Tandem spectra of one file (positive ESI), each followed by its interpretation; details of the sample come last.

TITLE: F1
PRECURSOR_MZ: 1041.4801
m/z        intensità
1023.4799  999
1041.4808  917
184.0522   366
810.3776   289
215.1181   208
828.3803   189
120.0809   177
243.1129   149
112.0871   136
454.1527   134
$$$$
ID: Ion formula C49H70ClN10O13+; adduct and structure open. Confidence 0.91. Retention 290 s.
Peak formulas, by exact mass: 1041.4808: precursor | 215.1181: C13H15N2O+ | 184.0522: C9H11ClNO+ | 120.0809: C8H10N+ | 112.0871: C5H10N3+

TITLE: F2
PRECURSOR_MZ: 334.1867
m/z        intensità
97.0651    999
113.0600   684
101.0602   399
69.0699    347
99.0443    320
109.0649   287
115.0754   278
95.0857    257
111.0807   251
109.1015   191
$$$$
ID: Ion C15H28NO7+, likely [M+NH4]+ of C15H24O7; structure open. Confidence 0.90. Retention 319 s.
Possible structures for C15H24O7 [M+NH4]+ (probability): 11% CC1(C)OCC(C2OC(C)(C)OC2C2OC(C)(C)OC2=O)O1 | 89% other
Peak formulas, by exact mass: 115.0754: C6H11O2+ | 113.0600: C6H9O2+ | 111.0807: C7H11O+ | 109.1015: C8H13+ | 109.0649: C7H9O+ | 101.0602: C5H9O2+ | 99.0443: C5H7O2+ | 97.0651: C6H9O+ | 95.0857: C7H11+ | 69.0699: C5H9+

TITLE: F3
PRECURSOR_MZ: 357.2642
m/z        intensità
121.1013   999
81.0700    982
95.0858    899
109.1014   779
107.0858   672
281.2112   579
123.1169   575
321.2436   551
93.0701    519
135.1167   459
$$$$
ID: Ion C20H37O5+, likely [M+H]+ of C20H36O5; structure open. Confidence 0.81. Retention 360 s.
Peak formulas, by exact mass: 321.2436: C20H33O3+ | 281.2112: C17H29O3+ | 135.1167: C10H15+ | 123.1169: C9H15+ | 121.1013: C9H13+ | 109.1014: C8H13+ | 107.0858: C8H11+ | 95.0858: C7H11+ | 93.0701: C7H9+ | 81.0700: C6H9+

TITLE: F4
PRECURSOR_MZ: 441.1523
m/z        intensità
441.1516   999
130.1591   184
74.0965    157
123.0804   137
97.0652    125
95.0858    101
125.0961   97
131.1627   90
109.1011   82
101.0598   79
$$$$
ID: Ion C22H26NaO8+, likely [M+Na]+ of C22H26O8; structure open. Another ion of the same compound would help confirm this. Confidence 0.92. Retention 343 s.
Peak formulas, by exact mass: 441.1516: precursor | 125.0961: C8H13O+ | 123.0804: C8H11O+ | 109.1011: C8H13+ | 101.0598: C5H9O2+ | 97.0652: C6H9O+ | 95.0858: C7H11+

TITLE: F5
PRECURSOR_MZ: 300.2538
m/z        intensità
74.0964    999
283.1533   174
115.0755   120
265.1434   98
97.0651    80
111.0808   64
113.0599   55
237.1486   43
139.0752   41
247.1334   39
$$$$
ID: Ion C17H34NO3+, likely [M+H]+ of C17H33NO3; structure open. Confidence 0.86. Retention 308 s.
Peak formulas, by exact mass: 139.0752: C8H11O2+ | 115.0755: C6H11O2+ | 113.0599: C6H9O2+ | 111.0808: C7H11O+ | 97.0651: C6H9O+ | 74.0964: C4H12N+

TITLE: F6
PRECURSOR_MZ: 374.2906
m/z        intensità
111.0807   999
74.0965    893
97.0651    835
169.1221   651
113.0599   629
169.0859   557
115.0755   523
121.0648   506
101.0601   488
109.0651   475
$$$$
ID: Ion formula probably C20H40NO5+. This scan alone may not settle the call. Confidence 0.89. Retention 297 s.
Peak formulas, by exact mass: 169.1221: C10H17O2+ | 169.0859: C9H13O3+ | 121.0648: C8H9O+ | 115.0755: C6H11O2+ | 113.0599: C6H9O2+ | 111.0807: C7H11O+ | 109.0651: C7H9O+ | 101.0601: C5H9O2+ | 97.0651: C6H9O+

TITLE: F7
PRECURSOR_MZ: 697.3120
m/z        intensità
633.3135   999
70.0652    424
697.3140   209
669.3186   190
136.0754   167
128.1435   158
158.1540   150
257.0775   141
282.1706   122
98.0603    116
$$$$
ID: Neutral losses: CO to 669.3186. By mass alone: 128.1435 C8H18N+, 98.0603 C5H8NO+, 70.0652 C4H8N+. Possible markers: 70.0652 (proline immonium). Retention 288 s.

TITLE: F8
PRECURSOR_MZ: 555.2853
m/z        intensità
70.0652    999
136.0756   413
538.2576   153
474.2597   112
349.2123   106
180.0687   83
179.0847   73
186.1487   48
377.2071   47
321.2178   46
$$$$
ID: Ion formula probably C26H43N4O7S+. Confidence 0.90. Retention 285 s.
Peak formulas, by exact mass: 538.2576: C26H40N3O7S+ | 474.2597: C25H36N3O6+ | 349.2123: C19H29N2O4+ | 321.2178: C18H29N2O3+ | 186.1487: C10H20NO2+ | 180.0687: C6H14NO3S+ | 136.0756: C8H10NO+ | 70.0652: C4H8N+

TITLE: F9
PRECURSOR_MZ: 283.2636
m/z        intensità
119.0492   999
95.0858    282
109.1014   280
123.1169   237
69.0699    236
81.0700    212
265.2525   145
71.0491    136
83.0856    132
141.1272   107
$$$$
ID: Ion formula C18H35O2+; adduct and structure open. Confidence 1.00. Retention 309 s.
Peak formulas, by exact mass: 265.2525: C18H33O+ | 141.1272: C9H17O+ | 123.1169: C9H15+ | 109.1014: C8H13+ | 95.0858: C7H11+ | 83.0856: C6H11+ | 81.0700: C6H9+ | 71.0491: C4H7O+ | 69.0699: C5H9+

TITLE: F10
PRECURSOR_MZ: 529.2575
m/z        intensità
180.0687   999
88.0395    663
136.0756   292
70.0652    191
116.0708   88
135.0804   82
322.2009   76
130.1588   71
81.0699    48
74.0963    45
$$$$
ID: By mass alone: 130.1588 C8H20N+, 116.0708 C5H10NO2+, 88.0395 C3H6NO2+, 70.0652 C4H8N+. Possible markers: 70.0652 (proline immonium). Retention 294 s.

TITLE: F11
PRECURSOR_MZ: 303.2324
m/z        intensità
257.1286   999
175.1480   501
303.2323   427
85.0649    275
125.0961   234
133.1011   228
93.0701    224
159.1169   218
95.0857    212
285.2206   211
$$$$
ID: Ion formula C20H31O2+; adduct and structure open. Confidence 1.00. Retention 296 s.
Peak formulas, by exact mass: 303.2323: precursor | 285.2206: C20H29O+ | 175.1480: C13H19+ | 159.1169: C12H15+ | 133.1011: C10H13+ | 125.0961: C8H13O+ | 95.0857: C7H11+ | 93.0701: C7H9+ | 85.0649: C5H9O+

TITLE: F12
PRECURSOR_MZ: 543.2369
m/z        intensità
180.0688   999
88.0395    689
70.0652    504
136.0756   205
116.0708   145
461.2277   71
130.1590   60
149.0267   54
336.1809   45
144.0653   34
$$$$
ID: Formula candidates: C25H39N2O9S+ (score 0.13, explains 98%). By mass alone: 130.1590 C8H20N+, 116.0708 C5H10NO2+, 88.0395 C3H6NO2+, 70.0652 C4H8N+. Possible markers: 70.0652 (proline immonium). Retention 303 s.

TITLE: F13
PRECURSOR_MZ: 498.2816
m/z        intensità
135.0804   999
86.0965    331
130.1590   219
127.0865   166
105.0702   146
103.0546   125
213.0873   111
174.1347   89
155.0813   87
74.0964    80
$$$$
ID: Formula candidates: C24H40N3O8+ (score 0.08, explains 92%). By mass alone: 174.1347 C6H16N5O+, 130.1590 C8H20N+, 105.0702 C8H9+, 103.0546 C8H7+, 86.0965 C5H12N+, 74.0964 C4H12N+. Possible markers: 86.0965 (leucine or isoleucine immonium). Retention 293 s.

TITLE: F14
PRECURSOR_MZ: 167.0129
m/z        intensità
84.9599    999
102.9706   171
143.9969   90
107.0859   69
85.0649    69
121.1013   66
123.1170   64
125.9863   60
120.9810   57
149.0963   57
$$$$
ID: Reads as calcium adduct ion (CaC5H7N2O2+). Confidence 0.54. Retention 327 s.

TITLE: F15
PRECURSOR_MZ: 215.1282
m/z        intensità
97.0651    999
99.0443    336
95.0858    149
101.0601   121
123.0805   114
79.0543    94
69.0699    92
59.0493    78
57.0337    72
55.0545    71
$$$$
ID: Ion C11H19O4+, likely [M+H]+ of C11H18O4; structure open. Confidence 0.73. Retention 283 s.
Peak formulas, by exact mass: 123.0805: C8H11O+ | 101.0601: C5H9O2+ | 99.0443: C5H7O2+ | 97.0651: C6H9O+ | 95.0858: C7H11+ | 79.0543: C6H7+ | 69.0699: C5H9+ | 59.0493: C3H7O+ | 57.0337: C3H5O+ | 55.0545: C4H7+

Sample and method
Source given for the study: Cyanobacteria
Mass spectrometer: Q Exactive
Study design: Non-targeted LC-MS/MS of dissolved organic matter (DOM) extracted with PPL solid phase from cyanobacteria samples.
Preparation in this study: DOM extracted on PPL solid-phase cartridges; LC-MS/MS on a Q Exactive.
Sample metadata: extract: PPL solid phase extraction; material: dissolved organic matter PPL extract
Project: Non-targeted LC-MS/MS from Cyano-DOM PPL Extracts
